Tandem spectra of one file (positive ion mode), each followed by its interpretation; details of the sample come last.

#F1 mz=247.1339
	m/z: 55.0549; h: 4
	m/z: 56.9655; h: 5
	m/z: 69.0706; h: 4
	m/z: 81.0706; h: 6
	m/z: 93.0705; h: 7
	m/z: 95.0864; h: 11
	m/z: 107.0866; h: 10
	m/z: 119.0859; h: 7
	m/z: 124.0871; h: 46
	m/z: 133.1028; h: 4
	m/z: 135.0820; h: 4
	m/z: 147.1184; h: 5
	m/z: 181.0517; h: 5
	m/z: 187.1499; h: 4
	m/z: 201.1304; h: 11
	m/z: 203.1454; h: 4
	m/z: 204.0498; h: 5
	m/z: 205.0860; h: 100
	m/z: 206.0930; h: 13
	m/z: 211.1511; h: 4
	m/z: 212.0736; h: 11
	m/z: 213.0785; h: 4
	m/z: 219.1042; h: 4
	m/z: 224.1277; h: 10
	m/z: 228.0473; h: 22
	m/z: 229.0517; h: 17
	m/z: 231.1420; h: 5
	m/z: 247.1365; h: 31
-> Ion formula probably C15H19O3+. This scan alone may not settle the call. Observed at 3.4 min.

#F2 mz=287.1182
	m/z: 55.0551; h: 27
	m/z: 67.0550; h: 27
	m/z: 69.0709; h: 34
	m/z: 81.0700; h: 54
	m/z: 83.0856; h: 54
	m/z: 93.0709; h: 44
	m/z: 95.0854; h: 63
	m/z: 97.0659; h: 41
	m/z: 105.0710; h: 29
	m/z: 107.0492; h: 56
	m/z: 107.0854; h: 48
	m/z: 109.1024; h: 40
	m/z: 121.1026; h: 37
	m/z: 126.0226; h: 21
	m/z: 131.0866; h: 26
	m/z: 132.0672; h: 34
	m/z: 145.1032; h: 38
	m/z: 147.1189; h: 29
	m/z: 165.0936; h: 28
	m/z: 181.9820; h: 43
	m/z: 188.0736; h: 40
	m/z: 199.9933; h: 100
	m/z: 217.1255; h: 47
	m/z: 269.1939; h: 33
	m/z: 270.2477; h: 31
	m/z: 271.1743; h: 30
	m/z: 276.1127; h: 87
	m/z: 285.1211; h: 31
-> Small ions: 107.0854 C8H11+, 95.0854 C7H11+, 93.0709 C7H9+, 83.0856 C6H11+, 81.0700 C6H9+, 69.0709 C5H9+, 67.0550 C5H7+, 55.0551 C4H7+. No formula scored well. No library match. Observed at 3.6 min.

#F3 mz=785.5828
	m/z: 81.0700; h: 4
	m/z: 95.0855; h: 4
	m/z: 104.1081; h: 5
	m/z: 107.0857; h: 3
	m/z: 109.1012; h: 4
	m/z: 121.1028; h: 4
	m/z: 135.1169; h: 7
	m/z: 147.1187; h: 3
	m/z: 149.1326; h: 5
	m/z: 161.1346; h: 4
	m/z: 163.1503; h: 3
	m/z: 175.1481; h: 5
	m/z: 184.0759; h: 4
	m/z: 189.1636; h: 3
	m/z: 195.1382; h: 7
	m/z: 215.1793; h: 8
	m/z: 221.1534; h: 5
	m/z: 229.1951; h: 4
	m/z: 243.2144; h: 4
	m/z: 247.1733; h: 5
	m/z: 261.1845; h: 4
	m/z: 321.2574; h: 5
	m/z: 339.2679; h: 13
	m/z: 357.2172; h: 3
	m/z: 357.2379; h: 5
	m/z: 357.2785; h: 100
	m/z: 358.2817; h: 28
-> Ion formula probably C48H79O8+. What was isolated is the M+2 isotope of that ion. Observed at 5.2 min.

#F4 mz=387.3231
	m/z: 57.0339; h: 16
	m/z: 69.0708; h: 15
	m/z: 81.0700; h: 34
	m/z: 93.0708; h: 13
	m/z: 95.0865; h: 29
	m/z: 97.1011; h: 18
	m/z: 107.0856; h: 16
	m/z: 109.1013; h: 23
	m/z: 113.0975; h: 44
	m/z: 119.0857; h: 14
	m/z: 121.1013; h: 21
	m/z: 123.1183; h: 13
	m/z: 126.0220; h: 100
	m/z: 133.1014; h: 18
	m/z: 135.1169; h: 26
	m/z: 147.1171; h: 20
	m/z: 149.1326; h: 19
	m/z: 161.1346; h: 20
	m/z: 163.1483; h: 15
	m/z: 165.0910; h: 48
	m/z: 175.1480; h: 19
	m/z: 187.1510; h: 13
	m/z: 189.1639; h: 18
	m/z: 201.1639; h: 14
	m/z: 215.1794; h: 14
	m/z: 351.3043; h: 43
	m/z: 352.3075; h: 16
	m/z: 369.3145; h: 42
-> The ion is C26H43O2+. Class: Steroids and steroid derivatives. Observed at 5.5 min.
Possible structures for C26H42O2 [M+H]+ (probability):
- CC(=O)CCCC(C)C1CCC2C3CC=C4CC(O)CCC4(C)C3CCC12C, p=8%
- CCC(=O)CCC(C)C1CCC2C3CC=C4CC(O)CCC4(C)C3CCC12C, p=6%
- not listed, p=86%
Fragment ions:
- 57.0339 C3H5O+
- 69.0708 C5H9+
- 81.0700 C6H9+
- 93.0708 C7H9+
- 95.0865 C7H11+
- 97.1011 C7H13+
- 107.0856 C8H11+
- 109.1013 C8H13+
- 119.0857 C9H11+
- 121.1013 C9H13+
- 133.1014 C10H13+
- 135.1169 C10H15+
- 147.1171 C11H15+
- 149.1326 C11H17+
- 163.1483 C12H19+
- 165.0910 C10H13O2+
- 175.1480 C13H19+
- 189.1639 C14H21+ loss of C12H22O2
- 201.1639 C15H21+ loss of C11H22O2
- 215.1794 C16H23+ loss of C10H20O2
- 351.3043 C26H39+ loss of 2 H2O
- 369.3145 C26H41O+ loss of H2O

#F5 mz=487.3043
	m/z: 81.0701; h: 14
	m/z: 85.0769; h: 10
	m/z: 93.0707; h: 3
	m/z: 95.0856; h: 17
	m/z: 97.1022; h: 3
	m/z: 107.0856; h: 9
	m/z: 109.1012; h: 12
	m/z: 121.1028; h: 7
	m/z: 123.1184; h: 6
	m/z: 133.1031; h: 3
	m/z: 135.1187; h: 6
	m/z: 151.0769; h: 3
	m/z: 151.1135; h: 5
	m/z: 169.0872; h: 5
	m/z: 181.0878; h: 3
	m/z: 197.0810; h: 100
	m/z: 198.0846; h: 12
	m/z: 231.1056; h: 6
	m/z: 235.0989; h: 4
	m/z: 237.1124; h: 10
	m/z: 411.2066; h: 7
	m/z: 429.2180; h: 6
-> Ion formula probably C29H43O6+. This ion alone may not settle the call. Observed at 5.7 min.
Fragment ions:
- 81.0701 C6H9+
- 95.0856 C7H11+
- 107.0856 C8H11+
- 109.1012 C8H13+
- 197.0810 C10H13O4+
- 237.1124 C13H17O4+

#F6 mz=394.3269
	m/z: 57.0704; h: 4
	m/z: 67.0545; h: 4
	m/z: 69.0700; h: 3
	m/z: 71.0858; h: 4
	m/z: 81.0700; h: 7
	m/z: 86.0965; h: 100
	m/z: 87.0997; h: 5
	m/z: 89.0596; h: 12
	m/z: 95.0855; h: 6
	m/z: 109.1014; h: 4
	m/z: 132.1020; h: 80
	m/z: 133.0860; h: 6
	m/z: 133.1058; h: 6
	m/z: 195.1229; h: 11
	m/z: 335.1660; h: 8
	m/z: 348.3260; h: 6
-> Small ions: 95.0855 C7H11+, 89.0596 C4H9O2+, 86.0965 C5H12N+, 81.0700 C6H9+. Commonly read as 86.0965 (leucine or isoleucine immonium), though other structures fit. No formula scored well. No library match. Observed at 5.7 min.

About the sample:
Species: Mus musculus
MS platform: Q-Exactive
Preparation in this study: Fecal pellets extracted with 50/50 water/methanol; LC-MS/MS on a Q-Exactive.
Dose: 4 weeks
Setting: In chamber
Extract: 50/50 water/methanol
Treatment: intermittent hypoxia (IHH)
Latitude and longitude as deposited: 32.84 N, 117.26 W
Medium: high-fat diet
Material: feces
Time: collection 7
Cage: 10
Genotype: LDLR knockout
Data set: Mouse Fecal Metabolites
